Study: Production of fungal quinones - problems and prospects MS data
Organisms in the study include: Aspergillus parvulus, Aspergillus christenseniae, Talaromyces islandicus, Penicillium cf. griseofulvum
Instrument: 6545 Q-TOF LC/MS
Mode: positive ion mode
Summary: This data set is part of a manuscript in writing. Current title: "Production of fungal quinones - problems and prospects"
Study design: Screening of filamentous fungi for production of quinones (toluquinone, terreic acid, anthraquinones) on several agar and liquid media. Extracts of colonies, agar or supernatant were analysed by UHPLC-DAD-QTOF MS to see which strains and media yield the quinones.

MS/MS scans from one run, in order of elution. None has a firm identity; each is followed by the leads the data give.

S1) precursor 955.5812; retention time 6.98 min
'44.0488': 648 C2H6N+ / '62.0595': 420 C2H8NO+ / '155.0100': 38 / '216.0648': 32 / '263.2369': 90 C18H31O+ / '306.2790': 45 C20H36NO+ / '337.2740': 1000 / '338.2775': 46 / '460.2822': 203 / '478.2922': 346
Assignment: Likely the lipid LPE 18:2 (C23H44NO7P, [2M+H]+). This ion alone may not settle the call. (p = 0.71)

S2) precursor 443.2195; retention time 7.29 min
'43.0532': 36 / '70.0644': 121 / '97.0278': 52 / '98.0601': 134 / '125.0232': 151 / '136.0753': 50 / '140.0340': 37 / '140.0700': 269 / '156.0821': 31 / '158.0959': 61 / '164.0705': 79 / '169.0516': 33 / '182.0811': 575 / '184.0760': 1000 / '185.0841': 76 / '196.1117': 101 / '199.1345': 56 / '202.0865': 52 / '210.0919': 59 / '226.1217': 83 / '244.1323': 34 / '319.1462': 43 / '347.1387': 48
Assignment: Tentative formulas, best first: C24H31N2O6+ 0.20. Fragments with one fitting formula: 158.0959 C11H12N+, 70.0644 C4H8N+.

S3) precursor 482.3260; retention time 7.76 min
'43.0534': 104 C3H7+ / '44.0490': 1000 C2H6N+ / '57.0331': 32 / '57.0693': 376 C4H9+ / '62.0598': 152 C2H8NO+ / '67.0535': 37 / '71.0854': 101 C5H11+ / '81.0699': 58 C6H9+ / '83.0860': 31 / '85.1017': 100 C6H13+ / '95.0850': 118 C7H11+ / '97.1017': 34 / '98.9832': 40 / '109.1007': 42 C8H13+ / '310.3084': 139 C20H40NO+ / '341.3060': 85 C21H41O3+
Assignment: Likely the lipid LPE 18:0 (C23H48NO7P, [M+H]+). (p = 0.74)

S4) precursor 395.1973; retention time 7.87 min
'69.0691': 75 C5H9+ / '98.0592': 225 C5H8NO+ / '120.0802': 131 C8H10N+ / '136.0743': 166 C8H10NO+ / '140.0327': 63 / '144.0803': 180 C10H10N+ / '146.0593': 1000 C9H8NO+ / '148.0748': 89 C9H10NO+ / '161.0837': 76 / '162.0915': 63 C10H12NO+ / '170.0599': 177 C11H8NO+ / '182.0808': 304 C9H12NO3+ / '186.1271': 109 C13H16N+ / '190.0865': 268 C11H12NO2+ / '192.0660': 81 C10H10NO3+ / '195.0774': 62 / '196.0760': 129 C13H10NO+ / '207.0868': 81 / '212.1058': 520 C14H14NO+ / '223.0859': 114 / '235.0857': 79 C15H11N2O+ / '248.1065': 71 C17H14NO+ / '250.0735': 90 / '252.1042': 63 / '265.1325': 122 C17H17N2O+ / '276.1016': 95 / '293.1281': 156 / '312.1182': 66 C13H18N3O6+ (C5H9N lost)
Assignment: Best ion formula, uncertain: C18H27N4O6+. The call may need more than this one scan. (p = 0.53)

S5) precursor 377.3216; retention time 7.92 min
'57.0691': 380 C4H9+ / '67.0530': 61 C5H7+ / '69.0692': 855 C5H9+ / '79.0536': 44 C6H7+ / '81.0690': 84 C6H9+ / '83.0860': 233 C6H11+ / '93.0692': 51 C7H9+ / '105.0693': 41 C8H9+ / '109.1008': 117 C8H13+ / '111.1163': 110 C8H15+ / '121.1014': 271 C9H13+ / '123.1165': 131 C9H15+ / '155.0866': 88 / '157.1012': 311 C12H13+ / '159.1169': 112 C12H15+ / '169.0998': 39 C13H13+ / '171.1174': 95 C13H15+ / '183.1158': 83 C14H15+ / '197.1333': 45 C15H17+ / '211.1498': 66 / '223.1487': 69 C17H19+ / '251.1797': 231 C19H23+ / '252.1887': 173 / '253.1942': 193 C19H25+ / '279.2086': 61 C21H27+ (C7H14 lost) / '293.1273': 64 / '307.2427': 53 C23H31+ (C5H10 lost) / '377.3195': 1000 C28H41+ precursor
Assignment: Likely formula C28H44O2 ([M+H-2H2O]+, ion C28H41+). (p = 0.80).
Ranked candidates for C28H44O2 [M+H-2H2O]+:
5,6-Epoxyergosterol, CC(C)C(C)C=CC(C)C1CCC2C3=CC4OC45CC(O)CCC5(C)C3CCC21C, p=10%
CC(C)C(C)C=CC(C)C1CCC2C3=CCC4(O)CC(O)CCC4(C)C3=CCC21C (in silico), p=4%
CC(C)C(C)C=CC(C)C1CCC2C3=CC(O)C4=CC(O)CCC4(C)C3CCC21C (in silico), p=4%
none of these, p=82%

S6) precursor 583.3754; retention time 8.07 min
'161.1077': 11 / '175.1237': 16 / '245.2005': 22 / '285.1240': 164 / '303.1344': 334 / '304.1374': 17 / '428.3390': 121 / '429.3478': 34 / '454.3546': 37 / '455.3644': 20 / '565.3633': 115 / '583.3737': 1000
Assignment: Tentative formulas, best first: C27H56N2O9P+ 0.39; C34H51N2O6+ 0.36; C32H52N2NaO6+ 0.25.

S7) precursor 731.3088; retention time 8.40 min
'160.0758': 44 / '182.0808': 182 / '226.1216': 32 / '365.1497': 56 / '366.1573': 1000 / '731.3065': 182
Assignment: Possibly a dimer of the ion at 366.1573.

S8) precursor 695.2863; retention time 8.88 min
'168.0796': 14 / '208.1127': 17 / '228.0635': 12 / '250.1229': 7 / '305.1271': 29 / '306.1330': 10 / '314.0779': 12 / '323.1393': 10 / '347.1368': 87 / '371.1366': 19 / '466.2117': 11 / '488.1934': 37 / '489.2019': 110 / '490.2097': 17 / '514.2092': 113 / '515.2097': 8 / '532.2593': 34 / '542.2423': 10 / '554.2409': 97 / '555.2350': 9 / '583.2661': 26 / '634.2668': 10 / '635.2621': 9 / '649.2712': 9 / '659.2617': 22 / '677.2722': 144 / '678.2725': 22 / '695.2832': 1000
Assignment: Tentative formulas, best first: C36H43N2O12+ 0.22. Mass differences fit H2O to 677.2722, 2 H2O to 659.2617.

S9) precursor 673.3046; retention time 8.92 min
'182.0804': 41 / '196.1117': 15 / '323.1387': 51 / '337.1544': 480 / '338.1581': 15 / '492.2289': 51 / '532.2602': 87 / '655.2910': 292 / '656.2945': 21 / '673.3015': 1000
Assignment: Possibly a dimer of the ion at 337.1544. Tentative formulas, best first: C27H49N2O17+ 0.26. Mass differences fit H2O to 655.2910.

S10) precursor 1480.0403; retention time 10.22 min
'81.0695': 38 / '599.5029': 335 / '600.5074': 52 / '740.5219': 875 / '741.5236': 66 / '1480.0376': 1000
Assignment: The ion is C82H149N2O16P2+. This ion alone may not settle the call. Much of the strong signal is not assigned to this ion.

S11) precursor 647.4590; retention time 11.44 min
'57.0691': 443 C4H9+ / '95.0862': 69 C7H11+ / '119.0841': 17 / '147.1144': 104 / '161.1313': 33 C12H17+ / '190.1647': 24 / '233.1119': 91 / '235.0508': 83 C12H12O3P+ / '291.1150': 106 / '311.0869': 18 / '329.1710': 15 / '347.1769': 203 / '385.2269': 160 / '390.2195': 32 / '407.0086': 15 / '441.2926': 341 / '442.2930': 60 / '458.7114': 24 / '459.3040': 37 C28H44O3P+ / '535.3337': 85 C34H48O3P+ / '591.3927': 59 C38H56O3P+ (C4H8 lost) / '592.3989': 45 C38H57O3P+• / '647.4577': 1000 C42H64O3P+ precursor
Assignment: [M+H]+ of C42H63O3P; best candidate, uncertain: Irgafos 168, CC(C)(C)c1ccc(OP(Oc2ccc(C(C)(C)C)cc2C(C)(C)C)Oc2ccc(C(C)(C)C)cc2C(C)(C)C)c(C(C)(C)C)c1. Class: Benzene and substituted derivatives. (p = 0.51).
Ranked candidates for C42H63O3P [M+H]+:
Irgafos 168, CC(C)(C)c1ccc(OP(Oc2ccc(C(C)(C)C)cc2C(C)(C)C)Oc2ccc(C(C)(C)C)cc2C(C)(C)C)c(C(C)(C)C)c1, p=51%
none of these, p=49%

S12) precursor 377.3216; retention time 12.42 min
'57.0689': 198 C4H9+ / '69.0691': 1000 C5H9+ / '83.0836': 229 / '109.0991': 189 / '125.1299': 105 / '131.0851': 33 / '161.1316': 64 C12H17+ / '183.1159': 114 C14H15+ / '211.1496': 60 / '251.1795': 64 C19H23+ / '252.1903': 48 / '279.2140': 49 / '377.3232': 235 C28H41+ precursor
Assignment: The ion is C28H41+. Class: Steroids and steroid derivatives. This scan alone may not settle the call. (p = 0.94)

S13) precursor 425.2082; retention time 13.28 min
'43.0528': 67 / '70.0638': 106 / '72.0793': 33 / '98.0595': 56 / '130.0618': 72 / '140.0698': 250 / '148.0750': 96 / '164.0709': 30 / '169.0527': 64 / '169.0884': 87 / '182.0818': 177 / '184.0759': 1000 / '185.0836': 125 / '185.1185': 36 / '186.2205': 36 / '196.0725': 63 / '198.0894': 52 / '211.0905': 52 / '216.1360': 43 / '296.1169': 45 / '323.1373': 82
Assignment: Tentative formulas, best first: C24H29N2O5+ 0.12. Fragments with one fitting formula: 70.0638 C4H8N+.
